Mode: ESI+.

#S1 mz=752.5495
709.5062 [708] <C39H75NaO7P+ (loss of C2H5N)>
611.5302 [278] <C39H72NaO3+>
589.5480 [267]
441.2328 [304] <C21H39NaO6P+>
361.2699 [216] <C23H37O3+>
307.2959 [437] <C21H39O+>
185.0748 [152]
184.0712 [401]
164.0065 [999] <C2H8NNaO4P+>
145.9961 [137] <C2H6NNaO3P+>
135.1153 [154] <C10H15+>
121.0999 [168] <C9H13+>
120.9648 [716]
95.0846 [180] <C7H11+>
-> Tentative composition C41H80NNaO7P+. Class: Glycerophospholipids. This ion alone may not settle the call. Estimated probability 0.88. Elutes at 61.0 min.

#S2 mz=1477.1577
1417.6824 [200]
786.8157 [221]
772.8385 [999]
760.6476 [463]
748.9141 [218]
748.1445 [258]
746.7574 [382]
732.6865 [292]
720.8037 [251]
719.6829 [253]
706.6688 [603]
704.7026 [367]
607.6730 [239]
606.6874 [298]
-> Tentative composition C82H164N3O14P2+. This ion alone may not settle the call. Some main peaks are unassigned, so the spectrum may be mixed. Elutes at 61.1 min.

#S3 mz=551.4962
551.4965 [638] <C35H67O4+ (precursor)>
495.2611 [32]
239.2340 [246] <C16H31O+>
221.2239 [61] <C16H29+>
184.0711 [37]
165.1619 [52] <C12H21+>
151.1464 [53] <C11H19+>
137.1309 [158] <C10H17+>
125.1311 [48] <C9H17+>
123.1156 [346] <C9H15+>
111.1158 [81] <C8H15+>
109.1001 [684] <C8H13+>
97.1002 [273] <C7H13+>
95.0846 [999] <C7H11+>
-> The ion is C35H67O4+. Class: Glycerolipids. Estimated probability 1.00. Elutes at 61.2 min.

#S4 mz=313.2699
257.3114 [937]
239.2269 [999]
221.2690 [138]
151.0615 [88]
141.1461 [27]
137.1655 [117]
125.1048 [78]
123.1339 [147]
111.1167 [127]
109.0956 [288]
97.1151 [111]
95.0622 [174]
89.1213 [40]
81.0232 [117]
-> The ion is C19H37O3+. This scan alone may not settle the call. Some main peaks are unassigned, so the spectrum may be mixed. Elutes at 61.2 min.

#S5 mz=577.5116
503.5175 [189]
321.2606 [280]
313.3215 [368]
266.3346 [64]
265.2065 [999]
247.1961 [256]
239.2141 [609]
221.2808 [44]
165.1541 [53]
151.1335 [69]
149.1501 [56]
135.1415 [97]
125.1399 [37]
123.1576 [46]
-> The ion is C37H69O4+. This scan alone may not settle the call. Some main peaks are unassigned, so the spectrum may be mixed. Elutes at 61.4 min.

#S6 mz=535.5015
535.5049 [137] <C35H67O3+ (precursor)>
295.2609 [94] <C19H35O2+>
237.2179 [157] <C16H29O+>
219.2082 [115] <C16H27+>
163.1462 [84] <C12H19+>
149.1302 [104] <C11H17+>
137.1308 [82] <C10H17+>
135.1152 [234] <C10H15+>
123.1155 [215] <C9H15+>
121.0997 [236] <C9H13+>
111.1157 [375] <C8H15+>
109.1000 [267] <C8H13+>
97.1001 [999] <C7H13+>
95.0845 [397] <C7H11+>
-> Tentative composition C35H67O3+. Estimated probability 0.58. Elutes at 61.6 min.

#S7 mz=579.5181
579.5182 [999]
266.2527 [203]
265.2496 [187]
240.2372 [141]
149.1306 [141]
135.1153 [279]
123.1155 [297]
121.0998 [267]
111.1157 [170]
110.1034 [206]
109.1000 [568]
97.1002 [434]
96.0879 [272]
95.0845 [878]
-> By mass alone: 149.1306 C11H17+, 135.1153 C10H15+, 123.1155 C9H15+, 121.0998 C9H13+, 111.1157 C8H15+, 109.1000 C8H13+, 97.1002 C7H13+, 95.0845 C7H11+. Elutes at 61.6 min.

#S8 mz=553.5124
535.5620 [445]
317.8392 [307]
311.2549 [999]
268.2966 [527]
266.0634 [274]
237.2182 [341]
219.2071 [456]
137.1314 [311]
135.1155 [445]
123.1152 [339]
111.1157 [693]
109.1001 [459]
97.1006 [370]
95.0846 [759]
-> Ranked ion formulas (unconfirmed): C35H69O4+, score 0.45. By mass alone: 137.1314 C10H17+, 135.1155 C10H15+, 123.1152 C9H15+, 111.1157 C8H15+, 109.1001 C8H13+, 97.1006 C7H13+, 95.0846 C7H11+. Elutes at 61.6 min.

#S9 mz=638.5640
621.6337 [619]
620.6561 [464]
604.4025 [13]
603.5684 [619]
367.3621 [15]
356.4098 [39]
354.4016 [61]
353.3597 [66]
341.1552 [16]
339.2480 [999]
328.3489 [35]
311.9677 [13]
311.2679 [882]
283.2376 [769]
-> The ion is C39H76NO5+. This scan alone may not settle the call. Some main peaks are unassigned, so the spectrum may be mixed. Elutes at 61.7 min.

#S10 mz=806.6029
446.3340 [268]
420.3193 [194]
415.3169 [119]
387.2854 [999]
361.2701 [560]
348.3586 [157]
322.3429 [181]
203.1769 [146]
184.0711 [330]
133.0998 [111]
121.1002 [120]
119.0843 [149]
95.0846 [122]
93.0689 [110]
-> By mass alone: 133.0998 C10H13+, 121.1002 C9H13+, 119.0843 C9H11+, 95.0846 C7H11+, 93.0689 C7H9+. Elutes at 61.7 min.

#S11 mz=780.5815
763.4542 [15]
762.6625 [237]
751.4596 [11]
737.6201 [190]
736.6486 [12]
721.6318 [137]
639.7014 [27]
492.4569 [11]
420.3416 [999] <C26H46NO3+>
392.2903 [242] <C27H38NO+>
390.3466 [15]
389.2730 [112]
361.2663 [224]
269.2217 [13]
-> Tentative composition C45H83NO7P+. Estimated probability 0.51. Elutes at 61.8 min.

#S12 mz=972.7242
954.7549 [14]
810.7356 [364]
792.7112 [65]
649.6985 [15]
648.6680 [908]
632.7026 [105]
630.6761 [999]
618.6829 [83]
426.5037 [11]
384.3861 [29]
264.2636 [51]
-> The ion is C54H102NO13+. This scan alone may not settle the call. Elutes at 61.8 min.

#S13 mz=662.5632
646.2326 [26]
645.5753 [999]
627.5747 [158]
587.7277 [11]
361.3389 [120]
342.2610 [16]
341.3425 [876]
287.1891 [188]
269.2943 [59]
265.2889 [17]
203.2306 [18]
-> The ion is C41H76NO5+. This scan alone may not settle the call. Elutes at 61.9 min.

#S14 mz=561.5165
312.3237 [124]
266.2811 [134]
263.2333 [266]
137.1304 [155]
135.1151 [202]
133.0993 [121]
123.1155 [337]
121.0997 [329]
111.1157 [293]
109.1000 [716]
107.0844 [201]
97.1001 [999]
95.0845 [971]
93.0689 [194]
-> By mass alone: 135.1151 C10H15+, 133.0993 C10H13+, 123.1155 C9H15+, 121.0997 C9H13+, 111.1157 C8H15+, 109.1000 C8H13+, 107.0844 C8H11+, 97.1001 C7H13+, 95.0845 C7H11+, 93.0689 C7H9+. Elutes at 62.1 min.

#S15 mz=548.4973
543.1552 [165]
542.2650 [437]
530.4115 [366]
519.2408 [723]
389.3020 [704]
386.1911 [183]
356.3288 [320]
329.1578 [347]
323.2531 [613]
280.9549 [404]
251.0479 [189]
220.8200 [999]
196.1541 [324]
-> The ion is C35H66NO3+. This scan alone may not settle the call. Elutes at 62.3 min.

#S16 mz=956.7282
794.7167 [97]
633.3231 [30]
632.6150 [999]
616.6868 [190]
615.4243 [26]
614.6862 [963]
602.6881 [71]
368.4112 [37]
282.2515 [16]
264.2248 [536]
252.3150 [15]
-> The ion is C54H102NO12+. This scan alone may not settle the call. Elutes at 62.5 min.

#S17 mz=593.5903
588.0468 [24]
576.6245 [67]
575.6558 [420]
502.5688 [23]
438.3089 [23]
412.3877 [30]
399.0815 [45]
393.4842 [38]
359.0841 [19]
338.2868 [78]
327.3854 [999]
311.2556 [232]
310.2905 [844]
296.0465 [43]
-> Tentative composition C38H77N2O2+. This scan alone may not settle the call. Some main peaks are unassigned, so the spectrum may be mixed. Elutes at 63.0 min.

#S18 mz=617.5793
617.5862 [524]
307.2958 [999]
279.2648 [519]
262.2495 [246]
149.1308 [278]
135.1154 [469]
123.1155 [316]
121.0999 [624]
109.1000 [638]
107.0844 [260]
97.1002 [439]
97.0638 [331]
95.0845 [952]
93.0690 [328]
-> Ranked ion formulas (unconfirmed): C41H77O3+, score 0.19. By mass alone: 149.1308 C11H17+, 135.1154 C10H15+, 123.1155 C9H15+, 121.0999 C9H13+, 109.1000 C8H13+, 107.0844 C8H11+, 97.1002 C7H13+, 97.0638 C6H9O+, 95.0845 C7H11+, 93.0690 C7H9+. Elutes at 63.3 min.

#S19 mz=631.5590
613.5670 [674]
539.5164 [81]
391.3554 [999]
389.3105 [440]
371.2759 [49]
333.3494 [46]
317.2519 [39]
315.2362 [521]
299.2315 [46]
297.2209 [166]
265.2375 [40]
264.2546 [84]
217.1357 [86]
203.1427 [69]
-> The ion is C41H75O4+. This scan alone may not settle the call. Some main peaks are unassigned, so the spectrum may be mixed. Elutes at 63.4 min.

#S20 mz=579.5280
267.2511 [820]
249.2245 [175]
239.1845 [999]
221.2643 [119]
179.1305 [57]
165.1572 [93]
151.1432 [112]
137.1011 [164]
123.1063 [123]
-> The ion is C37H71O4+. This scan alone may not settle the call. Elutes at 63.4 min.

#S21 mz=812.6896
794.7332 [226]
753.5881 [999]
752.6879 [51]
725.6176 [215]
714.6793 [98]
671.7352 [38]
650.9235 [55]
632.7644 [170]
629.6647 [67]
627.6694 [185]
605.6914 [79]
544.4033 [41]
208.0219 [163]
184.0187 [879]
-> Tentative composition C48H94NO8+. Elutes at 63.5 min.

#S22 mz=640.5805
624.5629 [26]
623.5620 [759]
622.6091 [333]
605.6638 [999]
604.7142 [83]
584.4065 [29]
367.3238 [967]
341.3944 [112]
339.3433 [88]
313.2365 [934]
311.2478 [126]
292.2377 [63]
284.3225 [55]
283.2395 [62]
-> Tentative composition C39H78NO5+. Elutes at 63.5 min.

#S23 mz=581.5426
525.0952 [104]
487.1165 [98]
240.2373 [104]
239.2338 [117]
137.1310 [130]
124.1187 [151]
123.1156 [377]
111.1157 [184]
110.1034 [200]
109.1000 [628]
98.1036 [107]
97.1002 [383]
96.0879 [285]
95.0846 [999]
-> By mass alone: 137.1310 C10H17+, 123.1156 C9H15+, 111.1157 C8H15+, 109.1000 C8H13+, 97.1002 C7H13+, 95.0846 C7H11+. Elutes at 63.5 min.

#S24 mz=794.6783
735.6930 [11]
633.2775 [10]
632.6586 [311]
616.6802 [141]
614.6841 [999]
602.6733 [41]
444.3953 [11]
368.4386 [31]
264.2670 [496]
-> The ion is C48H92NO7+. This scan alone may not settle the call. Elutes at 63.5 min.

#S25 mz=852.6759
809.5817 [227]
793.7554 [316]
184.0350 [999] <C4H11NO5P+>
-> Ion C50H95NO7P+, likely [M+H]+ of C50H94NO7P; structure open. Class: Glycerophospholipids. Estimated probability 0.81. Elutes at 63.7 min.

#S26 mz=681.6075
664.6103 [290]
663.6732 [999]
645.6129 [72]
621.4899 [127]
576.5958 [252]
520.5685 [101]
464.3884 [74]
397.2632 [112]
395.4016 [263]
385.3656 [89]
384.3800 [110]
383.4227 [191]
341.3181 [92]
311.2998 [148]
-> Tentative composition C44H82NaO3+. This ion alone may not settle the call. Elutes at 63.8 min.

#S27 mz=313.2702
313.2702 [999] <C19H37O3+ (precursor)>
257.2444 [192] <C16H33O2+ (loss of C3H4O)>
239.2340 [46] <C16H31O+ (loss of C3H6O2)>
137.1308 [30] <C10H17+>
123.1154 [81] <C9H15+>
117.0896 [17] <C6H13O2+>
111.1156 [17] <C8H15+>
111.0429 [15] <C6H7O2+>
109.1000 [147] <C8H13+>
103.0743 [30] <C5H11O2+>
101.0585 [17] <C5H9O2+>
97.1002 [62] <C7H13+>
95.0845 [245] <C7H11+>
91.0533 [16] <C7H7+>
-> Likely the lipid MG 16:0 (C19H38O4, [M+H-H2O]+). Estimated probability 0.73. Elutes at 64.5 min.

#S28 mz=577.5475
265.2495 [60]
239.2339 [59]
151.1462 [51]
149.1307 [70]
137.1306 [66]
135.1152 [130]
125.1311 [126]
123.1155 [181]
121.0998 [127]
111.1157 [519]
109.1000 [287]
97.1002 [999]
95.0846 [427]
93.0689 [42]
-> Ranked ion formulas (unconfirmed): C36H74NaO3+, score 0.08. By mass alone: 151.1462 C11H19+, 149.1307 C11H17+, 137.1306 C10H17+, 135.1152 C10H15+, 125.1311 C9H17+, 123.1155 C9H15+, 121.0998 C9H13+, 111.1157 C8H15+, 109.1000 C8H13+, 97.1002 C7H13+, 95.0846 C7H11+. Elutes at 64.6 min.

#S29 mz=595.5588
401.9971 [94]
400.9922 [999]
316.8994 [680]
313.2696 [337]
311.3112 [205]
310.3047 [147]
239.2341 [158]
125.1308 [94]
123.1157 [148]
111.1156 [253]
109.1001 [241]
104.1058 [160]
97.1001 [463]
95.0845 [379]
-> Tentative composition C38H75O4+. Elutes at 64.6 min.

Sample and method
Organism or sample type: Homo sapiens
MS platform: LTQ Orbitrap Velos
Sample metadata: material: cultured lung cells, lipid extract; treatment: pandemic H1N1 influenza virus (Cal04); strain: Calu-3; method: lipidomics LC-MS/MS, positive mode, C18 column, LTQ Orbitrap Velos; extract: MPLEx chloroform/methanol, organic phase (lipids); time: 12 h
Data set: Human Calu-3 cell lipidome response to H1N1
